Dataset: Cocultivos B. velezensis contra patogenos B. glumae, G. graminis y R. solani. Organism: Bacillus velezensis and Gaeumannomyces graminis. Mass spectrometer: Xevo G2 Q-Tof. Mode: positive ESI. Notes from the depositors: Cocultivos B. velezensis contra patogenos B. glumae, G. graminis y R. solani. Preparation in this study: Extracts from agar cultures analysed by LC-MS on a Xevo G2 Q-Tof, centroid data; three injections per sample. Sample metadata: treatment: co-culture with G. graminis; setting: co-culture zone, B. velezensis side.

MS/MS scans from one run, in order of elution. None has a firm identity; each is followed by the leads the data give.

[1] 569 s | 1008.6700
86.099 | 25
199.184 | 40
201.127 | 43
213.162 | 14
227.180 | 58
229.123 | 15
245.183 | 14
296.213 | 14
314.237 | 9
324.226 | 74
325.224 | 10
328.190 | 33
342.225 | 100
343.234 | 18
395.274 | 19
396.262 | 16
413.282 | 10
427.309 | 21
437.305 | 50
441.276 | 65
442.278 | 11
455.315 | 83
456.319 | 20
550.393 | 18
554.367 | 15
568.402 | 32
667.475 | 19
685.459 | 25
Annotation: Tentatively Surfactin A, CC(C)CCCCCCCC1CC(=O)NC(CCC(=O)O)C(=O)NC(CC(C)C)C(=O)NC(CC(C)C)C(=O)NC(C(C)C)C(=O)NC(CC(=O)O)C(=O)NC(CC(C)C)C(=O)NC(CC(C)C)C(=O)O1 or a related isomer (C51H89N7O13, [M+H]+). A better scan would help confirm this.
Fragment ions: m/z 667.475 C40H63N2O6+; m/z 413.282 C25H37N2O3+; m/z 395.274 C30H35+; m/z 343.234 C14H29N7O3+•; m/z 324.226 C12H30N5O5+; m/z 296.213 C19H26N3+; m/z 229.123 C15H17O2+; m/z 227.180 C17H23+; m/z 213.162 C11H21N2O2+; m/z 201.127 C12H15N3+•

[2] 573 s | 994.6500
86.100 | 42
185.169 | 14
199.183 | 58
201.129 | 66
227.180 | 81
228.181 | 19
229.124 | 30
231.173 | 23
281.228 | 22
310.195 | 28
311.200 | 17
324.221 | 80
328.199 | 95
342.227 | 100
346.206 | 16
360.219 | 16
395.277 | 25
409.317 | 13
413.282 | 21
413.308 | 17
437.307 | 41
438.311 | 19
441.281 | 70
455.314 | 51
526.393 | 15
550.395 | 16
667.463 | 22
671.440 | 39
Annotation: Tentatively CC(C)CCCCCCCC1CC(=O)NC(CCC(=O)O)C(=O)NC(CC(C)C)C(=O)NC(CC(C)C)C(=O)NC(C(C)C)C(=O)NC(CC(=O)O)C(=O)NC(CC(C)C)C(=O)NC(C(C)C)C(=O)O1 or a related isomer (C50H87N7O13, [M+H]+). Likely class: Peptidomimetics. A better scan would help confirm this.
Fragment ions: m/z 455.314 C24H43N2O6+; m/z 413.308 C27H41O3+; m/z 413.282 C25H37N2O3+; m/z 409.317 C17H41N6O5+; m/z 360.219 C21H30NO4+; m/z 281.228 C21H29+; m/z 229.124 C15H17O2+; m/z 201.129 C14H17O+
Chance of each structure for C50H87N7O13 [M+H]+: 0.11 CC(C)CCCCCCCC1CC(=O)NC(CCC(=O)O)C(=O)NC(CC(C)C)C(=O)NC(CC(C)C)C(=O)NC(C(C)C)C(=O)NC(CC(=O)O)C(=O)NC(CC(C)C)C(=O)NC(C(C)C)C(=O)O1; 0.03 CCC(C)CCCCCCC1CC(=O)NC(CCC(=O)O)C(=O)NC(CC(C)C)C(=O)NC(CC(C)C)C(=O)NC(C(C)C)C(=O)NC(CC(=O)O)C(=O)NC(CC(C)C)C(=O)NC(C(C)C)C(=O)O1; 0.86 none of these

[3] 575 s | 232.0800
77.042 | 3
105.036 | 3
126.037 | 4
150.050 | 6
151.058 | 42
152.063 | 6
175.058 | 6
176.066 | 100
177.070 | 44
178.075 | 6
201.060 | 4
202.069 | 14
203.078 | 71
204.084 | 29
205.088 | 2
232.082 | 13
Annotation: Losses from the precursor: CO to 204.084, CH2O to 202.069. Formula: undetermined. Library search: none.

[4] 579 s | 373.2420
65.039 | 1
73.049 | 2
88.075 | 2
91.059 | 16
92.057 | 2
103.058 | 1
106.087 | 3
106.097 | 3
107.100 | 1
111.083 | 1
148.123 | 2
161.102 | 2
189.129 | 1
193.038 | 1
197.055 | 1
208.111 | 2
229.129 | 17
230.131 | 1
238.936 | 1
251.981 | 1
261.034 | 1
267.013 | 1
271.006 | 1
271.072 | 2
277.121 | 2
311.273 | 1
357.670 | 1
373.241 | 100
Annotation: Small ions: 106.087 C4H12NO2+, 65.039 C5H5+. Formula: undetermined. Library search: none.

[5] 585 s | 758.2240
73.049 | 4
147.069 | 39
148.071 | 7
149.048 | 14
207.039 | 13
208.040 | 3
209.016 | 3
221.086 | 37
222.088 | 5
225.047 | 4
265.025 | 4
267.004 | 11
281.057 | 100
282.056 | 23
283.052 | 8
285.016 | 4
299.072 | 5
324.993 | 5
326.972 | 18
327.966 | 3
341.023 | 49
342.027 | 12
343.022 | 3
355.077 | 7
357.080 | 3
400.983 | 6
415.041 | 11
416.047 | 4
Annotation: Reads as siloxane background ion.

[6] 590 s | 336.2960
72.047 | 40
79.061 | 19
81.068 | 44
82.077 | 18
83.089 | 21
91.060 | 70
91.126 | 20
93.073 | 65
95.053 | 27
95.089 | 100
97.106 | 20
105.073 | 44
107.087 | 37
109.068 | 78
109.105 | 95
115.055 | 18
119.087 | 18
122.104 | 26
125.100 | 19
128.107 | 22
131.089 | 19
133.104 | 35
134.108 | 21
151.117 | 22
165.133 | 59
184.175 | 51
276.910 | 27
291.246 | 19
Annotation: Small ions: 115.055 C9H7+. Formula: undetermined. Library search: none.

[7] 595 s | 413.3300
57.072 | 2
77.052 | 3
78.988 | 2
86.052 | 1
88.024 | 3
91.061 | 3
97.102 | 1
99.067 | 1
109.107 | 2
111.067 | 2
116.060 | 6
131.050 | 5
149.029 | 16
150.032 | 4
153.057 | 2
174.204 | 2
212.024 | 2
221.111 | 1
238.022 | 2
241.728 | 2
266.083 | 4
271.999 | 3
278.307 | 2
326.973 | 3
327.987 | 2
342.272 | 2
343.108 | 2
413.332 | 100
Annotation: Small ions: 111.067 C4H7N4+, 97.102 C7H13+. Formula: undetermined. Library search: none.

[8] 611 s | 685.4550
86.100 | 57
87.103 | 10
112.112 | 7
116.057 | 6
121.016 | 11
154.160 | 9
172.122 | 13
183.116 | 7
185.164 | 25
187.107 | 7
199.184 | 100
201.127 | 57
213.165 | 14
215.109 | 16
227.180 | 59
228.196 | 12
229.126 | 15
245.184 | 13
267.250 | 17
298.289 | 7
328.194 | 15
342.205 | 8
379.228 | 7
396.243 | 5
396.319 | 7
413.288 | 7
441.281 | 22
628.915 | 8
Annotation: Ion C33H61N6O9+, likely [M+H]+ of C33H60N6O9; structure open.
Fragment ions: m/z 396.319 C17H42N5O5+; m/z 342.205 C16H28N3O5+; m/z 328.194 C20H26NO3+; m/z 227.180 C17H23+; m/z 215.109 C14H15O2+; m/z 213.165 C16H21+; m/z 201.127 C12H15N3+•; m/z 154.160 C10H20N+; m/z 121.016 C4HN4O+
